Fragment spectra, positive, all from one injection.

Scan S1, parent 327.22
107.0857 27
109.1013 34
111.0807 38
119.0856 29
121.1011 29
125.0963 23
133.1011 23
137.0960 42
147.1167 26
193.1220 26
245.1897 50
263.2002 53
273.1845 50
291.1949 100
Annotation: Low-mass fragments fit 119.0856 C9H11+, 111.0807 C7H11O+, 109.1013 C8H13+. Formula: undetermined. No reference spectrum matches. Retention time: 262 s.

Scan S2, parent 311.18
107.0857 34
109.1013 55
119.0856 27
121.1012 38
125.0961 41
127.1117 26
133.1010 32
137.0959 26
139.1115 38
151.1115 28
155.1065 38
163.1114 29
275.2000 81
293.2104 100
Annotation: Low-mass fragments fit 133.1010 C10H13+, 109.1013 C8H13+, 107.0857 C8H11+. Formula: undetermined. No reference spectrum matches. Retention time: 266 s.

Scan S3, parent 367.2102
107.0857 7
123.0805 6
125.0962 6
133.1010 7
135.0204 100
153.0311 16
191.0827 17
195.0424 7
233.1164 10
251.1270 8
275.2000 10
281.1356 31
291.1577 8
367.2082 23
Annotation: Low-mass fragments fit 133.1010 C10H13+, 123.0805 C8H11O+, 107.0857 C8H11+. Formula: undetermined. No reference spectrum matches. Retention time: 263 s.

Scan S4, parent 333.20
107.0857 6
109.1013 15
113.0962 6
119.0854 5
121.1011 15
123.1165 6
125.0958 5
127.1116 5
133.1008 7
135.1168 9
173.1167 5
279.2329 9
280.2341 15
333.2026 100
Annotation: Low-mass fragments fit 135.1168 C10H15+, 133.1008 C10H13+, 109.1013 C8H13+. Formula: undetermined. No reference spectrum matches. Retention time: 265 s.

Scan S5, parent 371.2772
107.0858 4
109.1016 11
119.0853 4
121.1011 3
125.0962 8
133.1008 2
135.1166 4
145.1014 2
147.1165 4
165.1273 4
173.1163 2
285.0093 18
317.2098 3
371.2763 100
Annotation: Low-mass fragments fit 135.1166 C10H15+, 125.0962 C8H13O+, 109.1016 C8H13+. Formula: undetermined. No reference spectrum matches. Retention time: 264 s.

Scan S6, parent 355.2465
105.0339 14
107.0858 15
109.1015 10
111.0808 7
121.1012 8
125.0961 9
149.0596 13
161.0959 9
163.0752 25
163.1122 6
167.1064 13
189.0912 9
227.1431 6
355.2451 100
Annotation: Low-mass fragments fit 111.0808 C7H11O+, 109.1015 C8H13+, 107.0858 C8H11+. Formula: undetermined. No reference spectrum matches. Retention time: 261 s.

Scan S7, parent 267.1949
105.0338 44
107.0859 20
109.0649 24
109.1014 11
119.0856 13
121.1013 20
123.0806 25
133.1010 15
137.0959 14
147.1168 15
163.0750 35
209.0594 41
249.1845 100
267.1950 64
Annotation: Low-mass fragments fit 123.0806 C8H11O+, 109.0649 C7H9O+, 107.0859 C8H11+. Formula: undetermined. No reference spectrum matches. Retention time: 262 s.

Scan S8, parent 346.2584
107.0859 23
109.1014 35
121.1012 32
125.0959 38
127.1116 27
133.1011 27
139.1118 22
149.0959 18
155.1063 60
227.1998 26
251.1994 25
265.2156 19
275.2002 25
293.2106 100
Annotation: Low-mass fragments fit 133.1011 C10H13+, 109.1014 C8H13+, 107.0859 C8H11+. Formula: undetermined. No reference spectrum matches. Retention time: 263 s.

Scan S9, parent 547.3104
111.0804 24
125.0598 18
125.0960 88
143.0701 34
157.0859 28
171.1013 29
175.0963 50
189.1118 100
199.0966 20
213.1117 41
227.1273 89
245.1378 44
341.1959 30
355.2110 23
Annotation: Low-mass fragments fit 125.0598 C7H9O2+. Formula: undetermined. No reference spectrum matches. Retention time: 263 s.

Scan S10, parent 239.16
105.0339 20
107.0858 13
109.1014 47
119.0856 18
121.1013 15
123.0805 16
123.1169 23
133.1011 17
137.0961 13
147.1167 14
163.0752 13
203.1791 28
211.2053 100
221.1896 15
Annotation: Formula: undetermined. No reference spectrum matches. Retention time: 264 s.

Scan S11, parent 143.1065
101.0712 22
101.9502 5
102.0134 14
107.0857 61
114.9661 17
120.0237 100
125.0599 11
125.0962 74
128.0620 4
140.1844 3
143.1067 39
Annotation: Low-mass fragments fit 125.0962 C8H13O+, 101.0712 C4H9N2O+. Formula: undetermined. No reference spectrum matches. Retention time: 261 s.

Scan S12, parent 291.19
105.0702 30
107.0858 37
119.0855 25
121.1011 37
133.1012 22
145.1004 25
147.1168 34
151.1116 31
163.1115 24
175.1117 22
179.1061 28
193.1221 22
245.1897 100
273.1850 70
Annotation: Low-mass fragments fit 147.1168 C11H15+, 107.0858 C8H11+, 105.0702 C8H9+. Formula: undetermined. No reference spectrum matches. Retention time: 264 s.

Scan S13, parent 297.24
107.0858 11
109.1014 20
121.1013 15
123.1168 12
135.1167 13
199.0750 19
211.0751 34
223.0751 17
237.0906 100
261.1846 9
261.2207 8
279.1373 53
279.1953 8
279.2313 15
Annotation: Formula: undetermined. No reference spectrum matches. Retention time: 262 s.

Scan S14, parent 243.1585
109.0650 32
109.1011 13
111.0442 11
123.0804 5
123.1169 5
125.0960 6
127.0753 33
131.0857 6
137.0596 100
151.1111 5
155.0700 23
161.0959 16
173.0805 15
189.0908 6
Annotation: Low-mass fragments fit 111.0442 C6H7O2+, 109.1011 C8H13+, 109.0650 C7H9O+. Formula: undetermined. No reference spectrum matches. Retention time: 264 s.

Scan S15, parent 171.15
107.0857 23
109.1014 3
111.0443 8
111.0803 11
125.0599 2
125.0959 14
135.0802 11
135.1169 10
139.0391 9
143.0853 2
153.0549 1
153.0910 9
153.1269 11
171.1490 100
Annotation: Low-mass fragments fit 109.1014 C8H13+. Formula: undetermined. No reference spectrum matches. Retention time: 266 s.

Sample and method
Listed for the study as a whole: Homo sapiens, Felis catus
Mass spectrometer: qExactive
Method: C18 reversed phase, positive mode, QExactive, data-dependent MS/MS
Extract: 70% methanol swab extract
Study: Fermentation Festival Samples GNPS
Keywords: Fermentation
